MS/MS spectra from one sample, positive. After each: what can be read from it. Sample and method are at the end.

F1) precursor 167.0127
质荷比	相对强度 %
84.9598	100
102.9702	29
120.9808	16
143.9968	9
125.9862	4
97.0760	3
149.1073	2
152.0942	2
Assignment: Reads as inorganic or metal-containing ion. Observed at 2.4 min.

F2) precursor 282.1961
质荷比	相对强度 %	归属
123.0917	100	C7H11N2+ (C11H13N lost)
186.1278	37	C13H16N+ (C5H8N2 lost)
282.1964	29	precursor
255.1855	26	C17H23N2+ (HCN lost)
183.1493	5
172.1122	5	C12H14N+ (C6H10N2 lost)
193.0972	3
84.0809	3
109.0762	3
86.0966	3
Assignment: The ion is C18H24N3+. A better scan would help confirm this. Observed at 2.4 min.

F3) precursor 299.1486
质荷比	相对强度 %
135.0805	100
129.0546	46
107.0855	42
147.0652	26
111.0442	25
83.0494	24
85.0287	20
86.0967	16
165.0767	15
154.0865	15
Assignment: Low-mass fragments fit 154.0865 C8H12NO2+, 135.0805 C9H11O+, 129.0546 C6H9O3+, 111.0442 C6H7O2+, 107.0855 C8H11+, 86.0967 C5H12N+, 85.0287 C4H5O2+, 83.0494 C5H7O+. Often a marker: 86.0967 (leucine or isoleucine immonium); isomers are possible. No formula scored well. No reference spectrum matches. Observed at 2.5 min.

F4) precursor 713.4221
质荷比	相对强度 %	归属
216.1231	100	C10H18NO4+
298.2008	37	C16H28NO4+
713.4218	35	precursor
84.0809	32	C5H10N+
123.1167	31	C9H15+
159.0652	28	C7H11O4+
499.3013	12	C25H43N2O8+
81.0700	11	C6H9+
115.0389	10	C5H7O3+
166.1590	10	C11H20N+
Assignment: Best ion formula, uncertain: C36H61N2O12+. Observed at 2.5 min.

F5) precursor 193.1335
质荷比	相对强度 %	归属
193.1335	100	precursor
151.0867	15	C8H11N2O+ (C3H6 lost)
150.0788	7	C8H10N2O+•
176.1434	6
137.0709	2	C7H9N2O+ (C4H8 lost)
80.0496	2	C5H6N+ (C6H11NO lost)
165.1389	2	C10H17N2+ (CO lost)
120.0808	1	C8H10N+ (C3H7NO lost)
123.0918	1	C7H11N2+ (C4H6O lost)
134.0964	1	C9H12N+ (C2H5NO lost)
Assignment: C11H17N2O+; most likely C11H16N2O as [M+H]+. No structure assigned. Observed at 2.5 min.
Ranked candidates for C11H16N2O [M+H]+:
0.20 Le-pyrrolopyrazine B, CC(C)Cc1ncc2n(c1=O)CCC2
0.03 3-propan-2-yl-3,4,6,7-tetrahydro-1H-quinoxalin-2-one, CC(C)C1NC2=CCCC=C2NC1=O
0.77 none of these

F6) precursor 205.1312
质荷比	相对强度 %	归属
205.1323	100	precursor
178.1203	41	C9H17NNaO+ (HCN lost)
188.1429	6
177.1017	3
177.1388	3
160.1120	2
146.0964	2	C10H12N+ (H6NNaO lost)
120.0807	2	C8H10N+ (C2H8NNaO lost)
80.0496	2	C5H6N+ (C5H12NNaO lost)
124.0759	2	C7H10NO+ (C3H8NNa lost)
Assignment: The ion is C10H18N2NaO+. A better scan would help confirm this. Observed at 2.7 min.

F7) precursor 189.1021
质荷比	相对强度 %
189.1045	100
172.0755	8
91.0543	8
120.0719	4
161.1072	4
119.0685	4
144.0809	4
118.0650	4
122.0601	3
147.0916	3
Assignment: Neutral losses: NH3 to 172.0755, CO to 161.1072, C2H2O to 147.0916, CH3NO to 144.0809. Low-mass fragments fit 161.1072 C10H13N2+, 147.0916 C9H11N2+, 144.0809 C10H10N+, 122.0601 C7H8NO+, 118.0650 C8H8N+, 91.0543 C7H7+. Often a marker: 91.0543 (benzyl or tropylium); isomers are possible. No formula scored well. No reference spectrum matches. Observed at 2.7 min.

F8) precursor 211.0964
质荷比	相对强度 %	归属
149.0597	100	C9H9O2+ (C2H6O2 lost)
105.0335	58	C7H5O+ benzoyl
98.0601	10
86.0965	7
83.0492	4	C5H7O+ (C6H8O3 lost)
126.0549	2
183.1492	2
152.1070	2
Assignment: Likely 2-(2-Hydroxyethoxy)ethyl benzoate, O=C(OCCOCCO)c1ccccc1 (C11H14O4, [M+H]+). Class: Benzene and substituted derivatives. Observed at 2.7 min.
Ranked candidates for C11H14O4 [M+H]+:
0.75 2-(2-Hydroxyethoxy)ethyl benzoate, O=C(OCCOCCO)c1ccccc1
0.25 none of these

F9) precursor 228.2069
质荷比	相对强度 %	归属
183.1492	100	C10H19N2O+ (C2H7N lost)
156.1384	88	C9H18NO+ (C3H8N2 lost)
187.0865	47
116.0705	9
158.0965	9
86.0965	7	C5H12N+ (C7H14N2O lost)
210.0916	5
200.1062	5
91.0543	3
85.0650	3
Assignment: C12H26N3O+; most likely C12H25N3O as [M+H]+. No structure assigned. A better scan would help confirm this. Observed at 2.7 min.

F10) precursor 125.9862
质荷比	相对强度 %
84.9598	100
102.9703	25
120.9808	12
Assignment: Likely calcium adduct ion: CaC3H4NO2+. Observed at 2.9 min.

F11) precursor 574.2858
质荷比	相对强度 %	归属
159.0652	100	C7H11O4+
216.1232	89	C10H18NO4+
360.1653	74	C16H26NO8+
574.2855	43	precursor
123.1168	42	C9H15+
99.0441	26	C5H7O2+
81.0700	16	C6H9+
84.0809	15	C5H10N+
115.0390	14	C5H7O3+
102.0913	12	C5H12NO+
Assignment: Best ion formula, uncertain: C27H44NO12+. Observed at 2.9 min.

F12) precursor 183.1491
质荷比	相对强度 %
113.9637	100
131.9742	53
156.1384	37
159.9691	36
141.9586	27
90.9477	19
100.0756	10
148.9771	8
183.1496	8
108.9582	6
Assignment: Best ion formula, uncertain: C10H19N2O+. A better scan would help confirm this. Some main peaks are unassigned, so the spectrum may be mixed. Observed at 3.0 min.

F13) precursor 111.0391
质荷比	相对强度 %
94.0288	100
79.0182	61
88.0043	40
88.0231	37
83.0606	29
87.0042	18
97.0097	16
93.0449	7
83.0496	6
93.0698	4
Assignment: No formula scored well. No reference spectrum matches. Observed at 3.1 min.

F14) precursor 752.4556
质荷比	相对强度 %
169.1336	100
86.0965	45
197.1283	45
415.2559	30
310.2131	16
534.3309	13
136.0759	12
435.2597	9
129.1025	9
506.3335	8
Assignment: Low-mass fragments fit 169.1336 C9H17N2O+, 136.0759 C8H10NO+, 129.1025 C6H13N2O+, 86.0965 C5H12N+. Often a marker: 86.0965 (leucine or isoleucine immonium); isomers are possible. No formula scored well. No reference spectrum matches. Observed at 3.1 min.

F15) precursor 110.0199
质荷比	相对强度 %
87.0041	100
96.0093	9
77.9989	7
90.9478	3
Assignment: Likely magnesium adduct ion: MgC2H4N3O+. Observed at 3.1 min.

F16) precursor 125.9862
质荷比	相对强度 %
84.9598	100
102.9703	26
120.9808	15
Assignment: Likely calcium adduct ion: CaC3H4NO2+. Observed at 3.2 min.

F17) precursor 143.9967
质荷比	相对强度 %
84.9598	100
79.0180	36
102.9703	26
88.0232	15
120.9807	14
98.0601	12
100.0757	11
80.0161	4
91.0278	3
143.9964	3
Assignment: Likely calcium adduct ion: CaC3H6NO3+. Observed at 3.3 min.

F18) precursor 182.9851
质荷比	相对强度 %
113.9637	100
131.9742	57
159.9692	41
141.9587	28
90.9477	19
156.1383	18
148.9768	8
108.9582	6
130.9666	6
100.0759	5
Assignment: Reads as inorganic or metal-containing ion. Observed at 3.3 min.

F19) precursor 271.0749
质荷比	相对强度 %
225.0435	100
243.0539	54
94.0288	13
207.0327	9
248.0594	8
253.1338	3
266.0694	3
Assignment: Reads as siloxane background ion. Observed at 3.3 min.

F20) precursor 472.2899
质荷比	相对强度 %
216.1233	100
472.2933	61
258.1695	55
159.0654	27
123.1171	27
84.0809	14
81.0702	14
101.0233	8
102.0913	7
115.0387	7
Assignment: Candidate ion formulas, none certain: C24H42NO8+ 0.84. Assuming C24H42NO8+: fragment formulas: 258.1695 C13H24NO4+, 216.1233 C10H18NO4+, 159.0654 C7H11O4+, 123.1171 C9H15+, 115.0387 C5H7O3+, 101.0233 C4H5O3+, 81.0702 C6H9+. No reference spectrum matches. Observed at 3.4 min.

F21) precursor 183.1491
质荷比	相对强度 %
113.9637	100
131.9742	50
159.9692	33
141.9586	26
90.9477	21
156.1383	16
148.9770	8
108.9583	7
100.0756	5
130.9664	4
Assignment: The ion is C10H19N2O+. Another ion of the same compound would help confirm this. Some main peaks are unassigned, so the spectrum may be mixed. Observed at 3.4 min.

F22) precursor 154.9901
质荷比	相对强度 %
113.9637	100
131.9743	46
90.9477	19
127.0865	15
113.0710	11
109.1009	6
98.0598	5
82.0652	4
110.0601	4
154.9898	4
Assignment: Reads as inorganic or metal-containing ion. Observed at 3.6 min.

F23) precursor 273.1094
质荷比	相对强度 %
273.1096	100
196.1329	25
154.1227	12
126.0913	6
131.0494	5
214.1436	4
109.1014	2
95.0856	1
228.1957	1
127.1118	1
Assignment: Best ion formula, uncertain: C14H18NaO4+. A better scan would help confirm this. Observed at 3.6 min.

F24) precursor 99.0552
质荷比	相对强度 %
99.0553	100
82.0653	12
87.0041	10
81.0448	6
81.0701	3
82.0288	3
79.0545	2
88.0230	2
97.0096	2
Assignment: C4H7N2O+; most likely C4H6N2O as [M+H]+. No structure assigned. Observed at 3.7 min.

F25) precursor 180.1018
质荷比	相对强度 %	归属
180.1016	100	precursor
152.0707	71	C8H10NO2+ (C2H4 lost)
116.0018	32
97.9914	29
138.1276	22
137.0472	20	C7H7NO2+•
165.0787	18	C9H11NO2+•
81.0699	12	C6H9+ (C4H5NO2 lost)
124.0754	7	C7H10NO+ (C3H4O lost)
113.9637	6
Assignment: C10H14NO2+; most likely C10H13NO2 as [M+H]+. No structure assigned. A better scan would help confirm this. Observed at 3.7 min.
Ranked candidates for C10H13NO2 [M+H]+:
0.12 ethyl 4-(methylamino)benzoate, CCOC(=O)c1ccc(NC)cc1
0.88 none of these

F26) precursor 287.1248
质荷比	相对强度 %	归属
287.1246	100	precursor
93.0698	13	C7H9+ (C8H11NaO4 lost)
121.0647	13	C8H9O+ (C7H11NaO3 lost)
79.0544	7	C6H7+
156.0115	4
240.9098	2
222.8998	2
95.0855	2	C7H11+ (C8H9NaO4 lost)
121.1003	1	C9H13+ (C6H7NaO4 lost)
158.1496	1
Assignment: Best ion formula, uncertain: C15H20NaO4+. A better scan would help confirm this. Observed at 3.7 min.

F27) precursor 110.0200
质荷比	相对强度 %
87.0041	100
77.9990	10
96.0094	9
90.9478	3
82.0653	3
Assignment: Likely magnesium adduct ion: MgC2H4N3O+. A better scan would help confirm this. Observed at 3.7 min.

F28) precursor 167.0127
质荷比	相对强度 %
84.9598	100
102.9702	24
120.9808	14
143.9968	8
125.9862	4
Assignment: Reads as inorganic or metal-containing ion. Observed at 3.7 min.

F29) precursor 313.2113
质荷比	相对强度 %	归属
236.1645	100	C14H22NO2+ (C2H7NO2 lost)
194.1540	92	C12H20NO+ (C4H9NO3 lost)
248.9009	54
268.1908	54	C15H26NO3+ (CH3NO lost)
152.1428	48	C10H18N+ (C6H11NO4 lost)
192.9104	31
266.9110	30
109.0648	13	C7H9O+
210.9216	11
119.0854	10	C9H11+ (C7H18N2O4 lost)
Assignment: Best ion formula, uncertain: C16H29N2O4+. A better scan would help confirm this. Observed at 3.8 min.

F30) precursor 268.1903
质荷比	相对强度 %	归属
268.1905	100	precursor
111.0805	35	C7H11O+ (C8H15NO2 lost)
240.1958	24	C14H26NO2+ (CO lost)
130.1227	24	C7H16NO+ (C8H10O2 lost)
184.1333	15	C10H18NO2+ (C5H8O lost)
212.1284	7	C11H18NO3+ (C4H8 lost)
250.1771	2
142.0502	2	C6H8NO3+ (C9H18 lost)
93.0700	1
183.1248	1
Assignment: Best ion formula, uncertain: C15H26NO3+. A better scan would help confirm this. Observed at 3.8 min.

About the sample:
Sample origin: Homo sapiens
Instrument: Q Exactive
Sample metadata: extract: methanol-water (1:1); clinical group: no disease reported; method: C18 reverse phase, ESI positive, Q Exactive; material: tooth powder
Study: phase2 1000 teeth
Accession: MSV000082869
